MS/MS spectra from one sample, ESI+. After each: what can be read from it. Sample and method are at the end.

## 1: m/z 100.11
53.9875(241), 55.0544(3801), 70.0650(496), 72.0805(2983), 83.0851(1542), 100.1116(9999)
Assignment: Low-mass fragments fit 83.0851 C6H11+, 72.0805 C4H10N+, 70.0650 C4H8N+. RT = 15.0 min

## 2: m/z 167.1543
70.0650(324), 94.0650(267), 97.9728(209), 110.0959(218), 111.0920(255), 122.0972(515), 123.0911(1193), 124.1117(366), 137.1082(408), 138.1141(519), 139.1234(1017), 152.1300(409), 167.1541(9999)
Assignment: Low-mass fragments fit 139.1234 C8H15N2+, 124.1117 C8H14N+, 111.0920 C6H11N2+, 94.0650 C6H8N+, 70.0650 C4H8N+. RT = 15.2 min

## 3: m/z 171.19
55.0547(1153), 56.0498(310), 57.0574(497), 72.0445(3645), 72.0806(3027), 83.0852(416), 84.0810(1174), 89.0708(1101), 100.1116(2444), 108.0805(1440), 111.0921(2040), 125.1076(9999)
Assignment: Not annotated. RT = 15.2 min

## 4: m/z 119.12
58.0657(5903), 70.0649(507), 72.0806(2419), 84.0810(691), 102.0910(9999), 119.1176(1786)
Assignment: Not annotated. RT = 16.1 min

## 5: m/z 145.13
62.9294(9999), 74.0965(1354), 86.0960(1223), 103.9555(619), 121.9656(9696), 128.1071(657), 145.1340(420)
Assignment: No annotation. RT = 16.5 min

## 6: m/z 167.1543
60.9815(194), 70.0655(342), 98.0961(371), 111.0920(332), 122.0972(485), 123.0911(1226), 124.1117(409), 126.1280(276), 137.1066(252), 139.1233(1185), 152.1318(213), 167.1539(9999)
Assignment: Low-mass fragments fit 139.1233 C8H15N2+, 126.1280 C8H16N+, 124.1117 C8H14N+, 111.0920 C6H11N2+, 98.0961 C6H12N+, 70.0655 C4H8N+. RT = 16.5 min

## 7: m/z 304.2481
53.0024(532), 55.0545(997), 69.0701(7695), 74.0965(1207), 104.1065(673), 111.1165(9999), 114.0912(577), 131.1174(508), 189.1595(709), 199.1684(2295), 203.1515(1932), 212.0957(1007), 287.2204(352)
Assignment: Low-mass fragments fit 114.0912 C6H12NO+, 111.1165 C8H15+, 74.0965 C4H12N+, 69.0701 C5H9+, 55.0545 C4H7+. RT = 16.7 min

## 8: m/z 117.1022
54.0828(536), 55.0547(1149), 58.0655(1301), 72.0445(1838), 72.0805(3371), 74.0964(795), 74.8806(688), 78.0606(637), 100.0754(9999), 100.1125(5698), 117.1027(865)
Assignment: Low-mass fragments fit 100.0754 C5H10NO+, 74.0964 C4H12N+, 72.0805 C4H10N+, 72.0445 C3H6NO+, 58.0655 C3H8N+, 55.0547 C4H7+. RT = 16.7 min

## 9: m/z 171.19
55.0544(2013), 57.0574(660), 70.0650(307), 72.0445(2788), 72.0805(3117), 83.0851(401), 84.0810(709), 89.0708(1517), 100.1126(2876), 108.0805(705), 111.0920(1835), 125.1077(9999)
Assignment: No confident match or formula. RT = 17.0 min

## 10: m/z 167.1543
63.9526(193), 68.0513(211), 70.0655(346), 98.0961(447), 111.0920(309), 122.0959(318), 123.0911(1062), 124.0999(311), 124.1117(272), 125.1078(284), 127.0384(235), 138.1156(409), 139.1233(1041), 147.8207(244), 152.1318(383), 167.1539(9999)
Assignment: Low-mass fragments fit 139.1233 C8H15N2+, 125.1078 C7H13N2+, 124.1117 C8H14N+, 111.0920 C6H11N2+, 98.0961 C6H12N+, 70.0655 C4H8N+. RT = 17.3 min

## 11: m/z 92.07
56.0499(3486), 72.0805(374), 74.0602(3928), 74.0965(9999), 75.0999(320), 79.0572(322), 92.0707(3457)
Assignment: Low-mass fragments fit 74.0602 C3H8NO+. RT = 17.3 min

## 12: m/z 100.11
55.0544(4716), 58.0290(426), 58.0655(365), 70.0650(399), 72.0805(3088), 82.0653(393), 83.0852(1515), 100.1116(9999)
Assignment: Low-mass fragments fit 83.0852 C6H11+, 72.0805 C4H10N+, 70.0650 C4H8N+. RT = 17.4 min

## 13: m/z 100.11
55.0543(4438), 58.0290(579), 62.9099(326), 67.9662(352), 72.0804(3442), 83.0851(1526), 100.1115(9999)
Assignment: Low-mass fragments fit 83.0851 C6H11+, 72.0804 C4H10N+. RT = 18.2 min

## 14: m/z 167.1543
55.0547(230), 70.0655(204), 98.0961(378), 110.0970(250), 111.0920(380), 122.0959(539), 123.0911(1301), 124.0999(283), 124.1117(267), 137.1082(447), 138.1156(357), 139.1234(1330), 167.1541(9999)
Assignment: Low-mass fragments fit 139.1234 C8H15N2+, 124.1117 C8H14N+, 111.0920 C6H11N2+, 98.0961 C6H12N+, 70.0655 C4H8N+, 55.0547 C4H7+. RT = 18.9 min

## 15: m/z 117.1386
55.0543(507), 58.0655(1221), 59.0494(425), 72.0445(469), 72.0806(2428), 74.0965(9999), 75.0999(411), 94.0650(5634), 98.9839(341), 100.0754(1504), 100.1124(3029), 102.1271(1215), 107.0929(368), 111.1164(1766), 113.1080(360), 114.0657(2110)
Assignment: Low-mass fragments fit 100.1124 C6H14N+, 74.0965 C4H12N+, 72.0806 C4H10N+, 58.0655 C3H8N+. RT = 19.2 min

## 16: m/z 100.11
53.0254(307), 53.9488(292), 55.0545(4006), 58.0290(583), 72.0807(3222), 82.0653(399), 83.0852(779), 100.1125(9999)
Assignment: Low-mass fragments fit 83.0852 C6H11+, 72.0807 C4H10N+. RT = 19.3 min

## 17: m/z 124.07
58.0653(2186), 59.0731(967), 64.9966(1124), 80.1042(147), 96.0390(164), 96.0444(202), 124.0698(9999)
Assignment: No confident match or formula. RT = 19.3 min

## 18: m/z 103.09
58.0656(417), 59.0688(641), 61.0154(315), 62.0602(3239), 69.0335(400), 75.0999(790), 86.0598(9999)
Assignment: No confident match or formula. RT = 19.4 min

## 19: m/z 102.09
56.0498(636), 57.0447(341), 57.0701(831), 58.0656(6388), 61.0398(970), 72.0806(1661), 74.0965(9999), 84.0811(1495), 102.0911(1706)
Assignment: Low-mass fragments fit 84.0811 C5H10N+, 74.0965 C4H12N+, 72.0806 C4H10N+, 58.0656 C3H8N+, 57.0701 C4H9+, 56.0498 C3H6N+. RT = 19.5 min

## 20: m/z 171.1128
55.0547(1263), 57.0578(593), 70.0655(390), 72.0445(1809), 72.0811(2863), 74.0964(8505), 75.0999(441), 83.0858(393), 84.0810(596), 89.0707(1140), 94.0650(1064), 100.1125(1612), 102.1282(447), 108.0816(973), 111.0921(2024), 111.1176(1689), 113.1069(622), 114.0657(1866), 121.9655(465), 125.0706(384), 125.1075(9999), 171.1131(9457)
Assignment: Low-mass fragments fit 125.1075 C7H13N2+, 113.1069 C6H13N2+, 111.0921 C6H11N2+, 100.1125 C6H14N+, 94.0650 C6H8N+, 89.0707 C3H9N2O+, 84.0810 C5H10N+, 74.0964 C4H12N+, 72.0811 C4H10N+, 72.0445 C3H6NO+, 55.0547 C4H7+. RT = 19.6 min

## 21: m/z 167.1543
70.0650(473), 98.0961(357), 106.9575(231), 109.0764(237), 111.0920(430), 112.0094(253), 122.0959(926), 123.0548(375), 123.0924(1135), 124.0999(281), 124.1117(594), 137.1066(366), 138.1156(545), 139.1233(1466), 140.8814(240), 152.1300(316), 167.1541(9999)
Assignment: Low-mass fragments fit 139.1233 C8H15N2+, 124.1117 C8H14N+, 111.0920 C6H11N2+, 109.0764 C6H9N2+, 98.0961 C6H12N+, 70.0650 C4H8N+. RT = 20.0 min

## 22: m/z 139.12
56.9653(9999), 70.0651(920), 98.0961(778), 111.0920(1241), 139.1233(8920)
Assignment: No confident match or formula. RT = 20.0 min

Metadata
Sample origin: Homo sapiens
Acquired on: Q Exactive
Study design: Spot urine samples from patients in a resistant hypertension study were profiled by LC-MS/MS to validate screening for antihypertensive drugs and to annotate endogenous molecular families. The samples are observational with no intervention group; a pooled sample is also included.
Sample metadata: material: urine; method: pHILIC, Q Exactive, positive mode MS/MS; extract: chloroform/methanol/water (1:3:1); smoking: NonSmoker; clinical group: resistant hypertension patients
Title: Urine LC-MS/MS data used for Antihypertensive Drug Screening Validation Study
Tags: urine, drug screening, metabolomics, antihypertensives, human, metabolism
